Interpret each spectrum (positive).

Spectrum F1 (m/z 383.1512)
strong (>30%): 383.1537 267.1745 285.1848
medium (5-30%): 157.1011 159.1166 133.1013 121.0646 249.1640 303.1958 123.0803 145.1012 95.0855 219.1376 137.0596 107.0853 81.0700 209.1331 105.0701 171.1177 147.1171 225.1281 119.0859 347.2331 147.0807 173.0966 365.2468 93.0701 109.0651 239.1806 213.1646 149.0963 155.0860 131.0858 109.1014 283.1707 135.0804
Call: Precursor loses SO3 to 303.1958. By mass alone: 159.1166 C12H15+, 157.1011 C12H13+, 155.0860 C12H11+, 149.0963 C10H13O+, 147.1171 C11H15+, 145.1012 C11H13+, 135.0804 C9H11O+, 133.1013 C10H13+, 131.0858 C10H11+, 123.0803 C8H11O+, 121.0646 C8H9O+, 119.0859 C9H11+, 109.1014 C8H13+, 109.0651 C7H9O+, 107.0853 C8H11+, 105.0701 C8H9+, 95.0855 C7H11+, 93.0701 C7H9+, 81.0700 C6H9+. Retention time: 11.1 min.

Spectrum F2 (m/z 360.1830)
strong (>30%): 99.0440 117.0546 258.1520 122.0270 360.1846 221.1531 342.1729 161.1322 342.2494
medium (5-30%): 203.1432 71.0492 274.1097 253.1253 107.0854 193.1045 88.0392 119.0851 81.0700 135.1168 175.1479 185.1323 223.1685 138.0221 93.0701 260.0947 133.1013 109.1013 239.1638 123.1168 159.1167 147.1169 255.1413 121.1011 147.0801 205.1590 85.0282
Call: Best ion formula, uncertain: C17H30NO5S+. Estimated probability 0.82. Retention time: 11.1 min.
Fragment ions: m/z 360.1846 C17H30NO5S+ (precursor) | m/z 342.1729 C17H28NO4S+ loss of H2O | m/z 274.1097 C12H20NO4S+ loss of C5H10O | m/z 260.0947 C11H18NO4S+ | m/z 258.1520 C13H24NO2S+ | m/z 255.1413 C14H23O2S+ | m/z 253.1253 C14H21O2S+ | m/z 239.1638 C14H23O3+ | m/z 223.1685 C14H23O2+ | m/z 221.1531 C14H21O2+ | m/z 205.1590 C14H21O+ | m/z 203.1432 C14H19O+ | m/z 193.1045 C12H17S+ | m/z 185.1323 C14H17+ | m/z 175.1479 C13H19+ | m/z 161.1322 C12H17+ | m/z 159.1167 C12H15+ | m/z 147.1169 C11H15+ | m/z 147.0801 C10H11O+ | m/z 138.0221 C3H8NO3S+ | m/z 135.1168 C10H15+ | m/z 133.1013 C10H13+ | m/z 123.1168 C9H15+ | m/z 122.0270 C3H8NO2S+ | m/z 121.1011 C9H13+ | m/z 119.0851 C9H11+ | m/z 117.0546 C5H9O3+ | m/z 109.1013 C8H13+ | m/z 107.0854 C8H11+ | m/z 99.0440 C5H7O2+ | m/z 93.0701 C7H9+ | m/z 88.0392 C3H6NO2+ | m/z 85.0282 C4H5O2+ | m/z 81.0700 C6H9+ | m/z 71.0492 C4H7O+

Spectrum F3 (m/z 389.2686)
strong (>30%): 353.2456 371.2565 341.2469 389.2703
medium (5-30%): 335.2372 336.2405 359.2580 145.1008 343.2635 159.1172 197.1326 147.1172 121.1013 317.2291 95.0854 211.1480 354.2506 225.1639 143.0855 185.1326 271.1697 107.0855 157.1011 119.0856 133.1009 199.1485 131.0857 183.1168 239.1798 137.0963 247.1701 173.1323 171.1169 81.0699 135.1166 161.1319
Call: The ion is C24H37O4+. Estimated probability 1.00. Retention time: 11.1 min.
Candidates, with the chance of each: 3beta-Hydroxy-11-oxo-5beta-chol-8-en-24-oic Acid, CC(CCC(=O)O)C1CCC2C3=C(C(=O)CC21C)C1(C)CCC(O)CC1CC3 as [M+H]+ (0.04) | 3,12-Diketocholanic acid, CC(CCC(=O)O)C1CCC2C3CCC4CC(=O)CCC4(C)C3CC(=O)C12C as [M+H]+ (0.04) | 3beta,7alpha,12alpha-Trihydroxychol-5-en-24-oic Acid, CC(CCC(=O)O)C1CCC2C3C(O)C=C4CC(O)CCC4(C)C3CC(O)C12C as [M+H-H2O]+ (0.03) | none of these (0.89)
Fragment ions: m/z 389.2703 C24H37O4+ (precursor) | m/z 371.2565 C24H35O3+ loss of H2O | m/z 359.2580 C23H35O3+ loss of CH2O | m/z 343.2635 C23H35O2+ loss of CH2O2 | m/z 341.2469 C23H33O2+ loss of CH4O2 | m/z 335.2372 C24H31O+ loss of 3 H2O | m/z 271.1697 C18H23O2+ | m/z 247.1701 C16H23O2+ | m/z 239.1798 C18H23+ | m/z 225.1639 C17H21+ | m/z 211.1480 C16H19+ | m/z 199.1485 C15H19+ | m/z 197.1326 C15H17+ | m/z 185.1326 C14H17+ | m/z 183.1168 C14H15+ | m/z 173.1323 C13H17+ | m/z 171.1169 C13H15+ | m/z 161.1319 C12H17+ | m/z 159.1172 C12H15+ | m/z 157.1011 C12H13+ | m/z 147.1172 C11H15+ | m/z 145.1008 C11H13+ | m/z 143.0855 C11H11+ | m/z 137.0963 C9H13O+ | m/z 135.1166 C10H15+ | m/z 133.1009 C10H13+ | m/z 131.0857 C10H11+ | m/z 121.1013 C9H13+ | m/z 119.0856 C9H11+ | m/z 107.0855 C8H11+ | m/z 95.0854 C7H11+ | m/z 81.0699 C6H9+

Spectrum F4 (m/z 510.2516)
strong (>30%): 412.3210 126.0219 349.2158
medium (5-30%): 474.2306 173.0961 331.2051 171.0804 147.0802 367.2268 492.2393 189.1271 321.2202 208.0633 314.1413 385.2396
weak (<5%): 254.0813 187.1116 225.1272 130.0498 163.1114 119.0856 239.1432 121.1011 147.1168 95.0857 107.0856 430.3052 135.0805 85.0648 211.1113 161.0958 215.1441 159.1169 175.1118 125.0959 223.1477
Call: C26H40NO7S+; most likely C26H39NO7S as [M+H]+. No structure assigned. Estimated probability 0.80. Retention time: 11.1 min.
Fragment ions: m/z 492.2393 C26H38NO6S+ loss of H2O | m/z 474.2306 C26H36NO5S+ loss of 2 H2O | m/z 385.2396 C21H37O4S+ | m/z 367.2268 C24H31O3+ | m/z 349.2158 C24H29O2+ | m/z 331.2051 C24H27O+ | m/z 321.2202 C23H29O+ | m/z 314.1413 C15H24NO4S+ | m/z 254.0813 C15H12NO3+ | m/z 225.1272 C16H17O+ | m/z 208.0633 C7H14NO4S+ | m/z 189.1271 C13H17O+ | m/z 187.1116 C13H15O+ | m/z 173.0961 C12H13O+ | m/z 171.0804 C12H11O+ | m/z 147.0802 C10H11O+ | m/z 130.0498 C5H8NO3+ | m/z 126.0219 C2H8NO3S+

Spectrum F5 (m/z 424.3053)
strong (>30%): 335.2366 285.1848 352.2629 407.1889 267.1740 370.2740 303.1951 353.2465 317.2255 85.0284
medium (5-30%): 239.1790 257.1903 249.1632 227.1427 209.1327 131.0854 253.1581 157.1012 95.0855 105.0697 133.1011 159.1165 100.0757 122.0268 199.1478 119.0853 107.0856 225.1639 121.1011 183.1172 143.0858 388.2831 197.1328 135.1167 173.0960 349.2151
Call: Best ion formula, uncertain: C24H42NO5+. Estimated probability 0.69. Retention time: 11.2 min.
Fragment ions: m/z 388.2831 C24H38NO3+ loss of 2 H2O | m/z 370.2740 C24H36NO2+ loss of 3 H2O | m/z 353.2465 C24H33O2+ loss of H9NO3 | m/z 352.2629 C24H34NO+ loss of H8O4 | m/z 335.2366 C24H31O+ loss of H11NO4 | m/z 227.1427 C16H19O+ | m/z 225.1639 C17H21+ | m/z 209.1327 C16H17+ | m/z 199.1478 C15H19+ | m/z 197.1328 C15H17+ | m/z 183.1172 C14H15+ | m/z 173.0960 C12H13O+ | m/z 159.1165 C12H15+ | m/z 157.1012 C12H13+ | m/z 143.0858 C11H11+ | m/z 135.1167 C10H15+ | m/z 133.1011 C10H13+ | m/z 131.0854 C10H11+ | m/z 121.1011 C9H13+ | m/z 119.0853 C9H11+ | m/z 107.0856 C8H11+ | m/z 105.0697 C8H9+ | m/z 100.0757 C5H10NO+ | m/z 95.0855 C7H11+ | m/z 85.0284 C4H5O2+

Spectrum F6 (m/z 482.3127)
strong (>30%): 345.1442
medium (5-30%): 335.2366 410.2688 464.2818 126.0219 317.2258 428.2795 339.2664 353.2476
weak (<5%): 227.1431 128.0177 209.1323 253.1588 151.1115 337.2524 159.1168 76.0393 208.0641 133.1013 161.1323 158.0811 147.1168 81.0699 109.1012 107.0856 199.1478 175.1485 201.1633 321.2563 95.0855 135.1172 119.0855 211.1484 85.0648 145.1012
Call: Best ion formula, uncertain: C26H44NO7+. This scan alone may not settle the call. Much of the strong signal is not assigned to this ion. Retention time: 11.2 min.

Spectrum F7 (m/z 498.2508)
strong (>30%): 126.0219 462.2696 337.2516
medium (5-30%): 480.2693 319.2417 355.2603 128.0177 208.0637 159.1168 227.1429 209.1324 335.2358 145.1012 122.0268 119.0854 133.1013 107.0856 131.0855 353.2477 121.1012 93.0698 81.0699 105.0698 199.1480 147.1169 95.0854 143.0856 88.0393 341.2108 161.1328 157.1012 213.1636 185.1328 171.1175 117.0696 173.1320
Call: By mass alone: 173.1320 C13H17+, 161.1328 C12H17+, 159.1168 C12H15+, 157.1012 C12H13+, 147.1169 C11H15+, 145.1012 C11H13+, 143.0856 C11H11+, 133.1013 C10H13+, 131.0855 C10H11+, 121.1012 C9H13+, 119.0854 C9H11+, 117.0696 C9H9+, 107.0856 C8H11+, 105.0698 C8H9+, 95.0854 C7H11+, 93.0698 C7H9+, 88.0393 C3H6NO2+, 81.0699 C6H9+. Retention time: 11.2 min.

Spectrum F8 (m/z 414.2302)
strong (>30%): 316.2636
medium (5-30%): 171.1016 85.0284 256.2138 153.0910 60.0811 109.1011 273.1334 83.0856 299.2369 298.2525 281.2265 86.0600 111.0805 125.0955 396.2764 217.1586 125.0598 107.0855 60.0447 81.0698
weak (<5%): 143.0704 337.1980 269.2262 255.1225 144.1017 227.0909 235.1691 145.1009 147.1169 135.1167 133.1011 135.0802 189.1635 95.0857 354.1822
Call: Best ion formula, uncertain: C21H36NO5S+. Estimated probability 0.84. Retention time: 11.2 min.
Candidates for C21H32O5S [M+NH4]+, with the chance of each: pregnenolone sulfate, CC(=O)C1CCC2C3CC=C4CC(OS(=O)(=O)O)CCC4(C)C3CCC12C (0.10) | none of these (0.90)
Fragment ions: m/z 316.2636 C21H34NO+ loss of H2O4S | m/z 269.2262 C20H29+ | m/z 255.1225 C13H19O5+ | m/z 235.1691 C15H23O2+ | m/z 227.0909 C11H15O5+ | m/z 217.1586 C15H21O+ | m/z 171.1016 C9H15O3+ | m/z 153.0910 C9H13O2+ | m/z 147.1169 C11H15+ | m/z 145.1009 C11H13+ | m/z 144.1017 C7H14NO2+ | m/z 143.0704 C7H11O3+ | m/z 125.0955 C8H13O+ | m/z 125.0598 C7H9O2+ | m/z 111.0805 C7H11O+ | m/z 109.1011 C8H13+ | m/z 107.0855 C8H11+ | m/z 86.0600 C4H8NO+ | m/z 85.0284 C4H5O2+ | m/z 83.0856 C6H11+ | m/z 81.0698 C6H9+ | m/z 60.0811 C3H10N+ | m/z 60.0447 C2H6NO+

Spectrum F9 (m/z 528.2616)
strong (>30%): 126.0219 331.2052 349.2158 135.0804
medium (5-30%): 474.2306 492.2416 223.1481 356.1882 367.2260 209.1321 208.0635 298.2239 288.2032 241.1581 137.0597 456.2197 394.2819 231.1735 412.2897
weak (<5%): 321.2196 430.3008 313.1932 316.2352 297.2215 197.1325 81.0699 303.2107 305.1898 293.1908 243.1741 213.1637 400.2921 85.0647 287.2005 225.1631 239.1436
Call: C26H42NO8S+; most likely C26H41NO8S as [M+H]+. No structure assigned. Estimated probability 0.85. Retention time: 11.2 min.
Candidates for C26H41NO8S [M+H]+, with the chance of each: CC(CCC(=O)NCCS(=O)(=O)O)C1CCC2C3C(=O)CC4CC(O)CC(=O)C4(C)C3CC(O)C12C (in silico) (0.13) | none of these (0.87)
Fragment ions: m/z 492.2416 C26H38NO6S+ loss of 2 H2O | m/z 474.2306 C26H36NO5S+ loss of 3 H2O | m/z 456.2197 C26H34NO4S+ loss of H8O4 | m/z 367.2260 C24H31O3+ | m/z 356.1882 C18H30NO4S+ | m/z 349.2158 C24H29O2+ | m/z 331.2052 C24H27O+ | m/z 241.1581 C17H21O+ | m/z 231.1735 C16H23O+ | m/z 223.1481 C17H19+ | m/z 209.1321 C16H17+ | m/z 208.0635 C7H14NO4S+ | m/z 137.0597 C8H9O2+ | m/z 135.0804 C9H11O+ | m/z 126.0219 C2H8NO3S+

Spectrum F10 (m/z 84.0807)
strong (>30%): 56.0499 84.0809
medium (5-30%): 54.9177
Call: C5H10N+; most likely C5H9N as [M+H]+. No structure assigned. This scan alone may not settle the call. Estimated probability 0.82. Retention time: 11.2 min.
Fragment ions: m/z 84.0809 C5H10N+ (precursor) | m/z 56.0499 C3H6N+ loss of C2H4

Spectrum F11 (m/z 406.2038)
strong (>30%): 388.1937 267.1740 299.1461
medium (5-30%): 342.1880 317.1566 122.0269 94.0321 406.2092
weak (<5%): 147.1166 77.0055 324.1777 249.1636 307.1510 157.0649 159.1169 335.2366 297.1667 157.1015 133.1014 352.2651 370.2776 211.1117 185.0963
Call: Best ion formula, uncertain: C22H32NO4S+. Estimated probability 0.55. Retention time: 11.2 min.
Fragment ions: m/z 406.2092 C22H32NO4S+ (precursor) | m/z 388.1937 C22H30NO3S+ loss of H2O | m/z 342.1880 C21H28NOS+ loss of CH2O2 + H2O | m/z 324.1777 C21H26NS+ loss of CH6O4 | m/z 317.1566 C19H25O2S+ loss of C3H7NO2 | m/z 299.1461 C19H23OS+ | m/z 267.1740 C19H23O+ | m/z 147.1166 C11H15+ | m/z 122.0269 C3H8NO2S+ | m/z 94.0321 C2H8NOS+ | m/z 77.0055 C2H5OS+

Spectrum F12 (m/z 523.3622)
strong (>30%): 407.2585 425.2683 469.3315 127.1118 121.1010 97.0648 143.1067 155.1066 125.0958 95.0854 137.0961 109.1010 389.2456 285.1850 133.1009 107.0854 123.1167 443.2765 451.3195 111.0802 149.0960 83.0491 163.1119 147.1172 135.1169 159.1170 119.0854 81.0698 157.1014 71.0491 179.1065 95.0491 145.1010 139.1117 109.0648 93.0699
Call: Best ion formula, uncertain: C30H51O7+. Estimated probability 0.79. Retention time: 11.2 min.
Fragment ions: m/z 469.3315 C30H45O4+ loss of 3 H2O | m/z 451.3195 C30H43O3+ loss of H8O4 | m/z 425.2683 C27H37O4+ loss of C3H14O3 | m/z 407.2585 C27H35O3+ | m/z 285.1850 C19H25O2+ | m/z 179.1065 C11H15O2+ | m/z 163.1119 C11H15O+ | m/z 159.1170 C12H15+ | m/z 157.1014 C12H13+ | m/z 155.1066 C9H15O2+ | m/z 149.0960 C10H13O+ | m/z 147.1172 C11H15+ | m/z 145.1010 C11H13+ | m/z 143.1067 C8H15O2+ | m/z 139.1117 C9H15O+ | m/z 137.0961 C9H13O+ | m/z 135.1169 C10H15+ | m/z 133.1009 C10H13+ | m/z 127.1118 C8H15O+ | m/z 125.0958 C8H13O+ | m/z 123.1167 C9H15+ | m/z 121.1010 C9H13+ | m/z 119.0854 C9H11+ | m/z 111.0802 C7H11O+ | m/z 109.1010 C8H13+ | m/z 109.0648 C7H9O+ | m/z 107.0854 C8H11+ | m/z 97.0648 C6H9O+ | m/z 95.0854 C7H11+ | m/z 95.0491 C6H7O+ | m/z 93.0699 C7H9+ | m/z 83.0491 C5H7O+ | m/z 81.0698 C6H9+ | m/z 71.0491 C4H7O+

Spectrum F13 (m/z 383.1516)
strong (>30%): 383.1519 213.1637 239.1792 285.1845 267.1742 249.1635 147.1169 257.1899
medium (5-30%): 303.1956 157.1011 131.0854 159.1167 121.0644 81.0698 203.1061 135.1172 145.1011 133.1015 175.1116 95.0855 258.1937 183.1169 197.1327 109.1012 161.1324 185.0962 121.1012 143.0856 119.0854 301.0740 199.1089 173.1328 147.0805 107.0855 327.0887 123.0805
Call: Precursor loses C4H8 to 327.0887, SO3 to 303.1956. By mass alone: 173.1328 C13H17+, 161.1324 C12H17+, 159.1167 C12H15+, 157.1011 C12H13+, 147.1169 C11H15+, 145.1011 C11H13+, 143.0856 C11H11+, 135.1172 C10H15+, 133.1015 C10H13+, 131.0854 C10H11+, 123.0805 C8H11O+, 121.1012 C9H13+, 119.0854 C9H11+, 109.1012 C8H13+, 107.0855 C8H11+, 95.0855 C7H11+, 81.0698 C6H9+. Tentative formulas, best first: C19H27O6S+ 0.21. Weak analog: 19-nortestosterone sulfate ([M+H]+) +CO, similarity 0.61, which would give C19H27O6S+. Retention time: 11.2 min.

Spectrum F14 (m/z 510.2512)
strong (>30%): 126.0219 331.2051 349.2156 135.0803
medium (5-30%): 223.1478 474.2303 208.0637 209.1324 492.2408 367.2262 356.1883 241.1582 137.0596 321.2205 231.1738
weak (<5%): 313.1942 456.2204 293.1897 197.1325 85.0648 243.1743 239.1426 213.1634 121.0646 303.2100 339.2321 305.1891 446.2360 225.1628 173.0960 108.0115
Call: Best ion formula, uncertain: C26H40NO7S+. Estimated probability 0.58. Retention time: 11.3 min.
Fragment ions: m/z 492.2408 C26H38NO6S+ loss of H2O | m/z 474.2303 C26H36NO5S+ loss of 2 H2O | m/z 456.2204 C26H34NO4S+ loss of 3 H2O | m/z 367.2262 C24H31O3+ | m/z 356.1883 C18H30NO4S+ | m/z 349.2156 C24H29O2+ | m/z 331.2051 C24H27O+ | m/z 321.2205 C23H29O+ | m/z 313.1942 C24H25+ | m/z 241.1582 C17H21O+ | m/z 231.1738 C16H23O+ | m/z 223.1478 C17H19+ | m/z 209.1324 C16H17+ | m/z 208.0637 C7H14NO4S+ | m/z 137.0596 C8H9O2+ | m/z 135.0803 C9H11O+ | m/z 126.0219 C2H8NO3S+

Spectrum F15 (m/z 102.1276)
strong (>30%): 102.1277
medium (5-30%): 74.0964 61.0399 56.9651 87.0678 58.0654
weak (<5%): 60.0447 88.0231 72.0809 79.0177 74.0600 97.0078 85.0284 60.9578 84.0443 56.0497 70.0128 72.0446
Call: [M+H]+ of C6H15N, probably Triethylamine, CCN(CC)CC. Retention time: 11.3 min.

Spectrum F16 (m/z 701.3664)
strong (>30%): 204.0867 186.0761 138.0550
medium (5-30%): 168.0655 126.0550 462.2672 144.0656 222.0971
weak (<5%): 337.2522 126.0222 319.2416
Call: Best ion formula, uncertain: C34H57N2O11S+. Estimated probability 0.66. Retention time: 11.3 min.
Fragment ions: m/z 462.2672 C26H40NO4S+ | m/z 222.0971 C8H16NO6+ | m/z 204.0867 C8H14NO5+ | m/z 186.0761 C8H12NO4+ | m/z 168.0655 C8H10NO3+ | m/z 144.0656 C6H10NO3+ | m/z 138.0550 C7H8NO2+ | m/z 126.0550 C6H8NO2+

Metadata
Species: Homo sapiens
Preparation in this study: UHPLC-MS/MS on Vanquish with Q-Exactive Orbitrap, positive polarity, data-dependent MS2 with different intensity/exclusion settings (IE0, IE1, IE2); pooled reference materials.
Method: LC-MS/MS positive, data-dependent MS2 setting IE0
Material: meconium
Data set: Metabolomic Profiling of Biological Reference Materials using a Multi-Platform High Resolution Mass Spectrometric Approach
